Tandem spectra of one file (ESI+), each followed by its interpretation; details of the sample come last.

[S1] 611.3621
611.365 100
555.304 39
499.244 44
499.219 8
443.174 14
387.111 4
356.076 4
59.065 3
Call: Tentative composition C40H52O3P+. Class: Benzene and substituted derivatives. Eluted at 349 s.
Chance of each structure for C40H51O3P [M+H]+: 0.10 CC(C)(C)c1ccc(OP(Oc2ccc(-c3ccccc3)cc2)Oc2ccc(C(C)(C)C)cc2C(C)(C)C)c(C(C)(C)C)c1 (in silico); 0.90 none of these
Peaks: m/z 611.365 C40H52O3P+ (precursor); m/z 555.304 C36H44O3P+; m/z 499.244 C32H36O3P+; m/z 443.174 C28H28O3P+; m/z 387.111 C24H20O3P+

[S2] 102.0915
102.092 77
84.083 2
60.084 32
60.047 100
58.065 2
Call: Tentative composition C5H12NO+. Eluted at 392 s.

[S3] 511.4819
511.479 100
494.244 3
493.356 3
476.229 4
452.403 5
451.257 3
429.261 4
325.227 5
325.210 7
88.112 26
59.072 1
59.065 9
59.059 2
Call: Fragments with one fitting formula: 88.112 C5H14N+, 59.059 C2H7N2+. Formula: undetermined. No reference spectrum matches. Eluted at 346 s.

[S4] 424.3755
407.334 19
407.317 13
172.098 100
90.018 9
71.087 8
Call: Fragments with one fitting formula: 71.087 C5H11+. Ranked ion formulas (unconfirmed): C26H50NO3+ 0.35. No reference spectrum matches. Eluted at 348 s.

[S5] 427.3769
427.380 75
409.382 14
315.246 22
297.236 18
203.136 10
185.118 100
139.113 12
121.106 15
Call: Likely formula C26H50O4 ([M+H]+, ion C26H51O4+). Class: Fatty Acyls. This scan alone may not settle the call. Eluted at 330 s.
Chance of each structure for C26H50O4 [M+H]+: 0.06 bis (2ethylhexyl) sebacate, CCCCC(CC)COC(=O)CCCCCCCCC(=O)OCC(CC)CCCC; 0.05 Dioctyl sebacate, CCCCCCCCOC(=O)CCCCCCCCC(=O)OCCCCCCCC; 0.89 none of these
Peaks: m/z 427.380 C26H51O4+ (precursor); m/z 185.118 C10H17O3+; m/z 139.113 C9H15O+

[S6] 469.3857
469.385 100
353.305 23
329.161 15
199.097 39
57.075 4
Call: Tentative composition C28H53O5+. This ion alone may not settle the call. Eluted at 345 s.
Peaks: m/z 469.385 C28H53O5+ (precursor); m/z 353.305 C22H41O3+; m/z 199.097 C10H15O4+

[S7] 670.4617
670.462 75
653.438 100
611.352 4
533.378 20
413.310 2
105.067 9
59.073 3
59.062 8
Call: [M+NH4]+ of C40H60O7; a weak lead is CCCCCCCCCCCCCCCCCC(=O)OCC(O)C1OC(c2ccc(C)cc2)OC2COC(c3ccc(C)cc3)OC21 or something close to it. Eluted at 347 s.
Chance of each structure for C40H60O7 [M+NH4]+: 0.58 CCCCCCCCCCCCCCCCCC(=O)OCC(O)C1OC(c2ccc(C)cc2)OC2COC(c3ccc(C)cc3)OC21; 0.42 none of these
Peaks: m/z 670.462 C40H64NO7+ (precursor); m/z 653.438 C40H61O7+; m/z 533.378 C32H53O6+

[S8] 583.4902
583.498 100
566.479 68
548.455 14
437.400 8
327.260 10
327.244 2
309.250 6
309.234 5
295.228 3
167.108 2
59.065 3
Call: Tentative composition C35H67O6+. This ion alone may not settle the call. Eluted at 376 s.

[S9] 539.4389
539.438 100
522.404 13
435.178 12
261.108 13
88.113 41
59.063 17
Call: Ion formula C31H59N2O5+; adduct and structure open. This ion alone may not settle the call. Eluted at 331 s.

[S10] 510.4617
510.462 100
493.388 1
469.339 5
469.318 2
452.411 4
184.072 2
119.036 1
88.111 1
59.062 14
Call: Fragments with one fitting formula: 88.111 C5H14N+, 59.062 C2H7N2+. Formula: undetermined. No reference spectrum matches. Eluted at 336 s.

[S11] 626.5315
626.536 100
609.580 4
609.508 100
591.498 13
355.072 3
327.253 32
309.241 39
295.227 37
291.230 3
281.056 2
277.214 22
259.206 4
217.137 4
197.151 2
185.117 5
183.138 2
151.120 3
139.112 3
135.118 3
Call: Neutral losses: NH3 to 609.508, H2O + NH3 to 591.498. Ranked ion formulas (unconfirmed): C37H72NO6+ 0.81. The first would be C37H68O6 as [M+NH4]+. If C37H72NO6+: peaks explained: 609.508 C37H69O6+, 591.498 C37H67O5+, 327.253 C19H35O4+, 309.241 C19H33O3+, 295.227 C18H31O3+, 277.214 C18H29O2+, 259.206 C18H27O+, 185.117 C10H17O3+. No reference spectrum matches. Eluted at 380 s.

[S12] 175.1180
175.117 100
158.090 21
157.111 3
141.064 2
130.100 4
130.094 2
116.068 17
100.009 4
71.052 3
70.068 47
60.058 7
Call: Ion formula C6H15N4O2+; adduct and structure open. This scan alone may not settle the call. Eluted at 389 s.

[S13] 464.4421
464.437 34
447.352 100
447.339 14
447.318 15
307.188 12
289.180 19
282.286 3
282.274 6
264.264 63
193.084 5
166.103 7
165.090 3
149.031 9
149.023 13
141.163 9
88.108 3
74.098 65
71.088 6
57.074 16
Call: Fragments with one fitting formula: 141.163 C10H21+, 74.098 C4H12N+. Formula: undetermined. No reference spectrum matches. Eluted at 330 s.

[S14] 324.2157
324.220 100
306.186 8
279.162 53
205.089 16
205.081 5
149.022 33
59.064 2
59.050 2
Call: Ranked ion formulas (unconfirmed): C18H30NO4+ 0.68. The first would be C18H29NO4 as [M+H]+. If C18H30NO4+: fragment formulas: 279.162 C16H23O4+, 149.022 C8H5O3+. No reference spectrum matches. Eluted at 395 s.

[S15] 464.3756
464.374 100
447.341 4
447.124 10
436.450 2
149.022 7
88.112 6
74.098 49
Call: Tentative composition C28H50NO4+. This scan alone may not settle the call. Eluted at 393 s.
Peaks: m/z 464.374 C28H50NO4+ (precursor); m/z 149.022 C8H5O3+; m/z 88.112 C5H14N+; m/z 74.098 C4H12N+

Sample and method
Species: Mus musculus
Strain: C57BL/6
Run type: standard
Material: lipid standards
Data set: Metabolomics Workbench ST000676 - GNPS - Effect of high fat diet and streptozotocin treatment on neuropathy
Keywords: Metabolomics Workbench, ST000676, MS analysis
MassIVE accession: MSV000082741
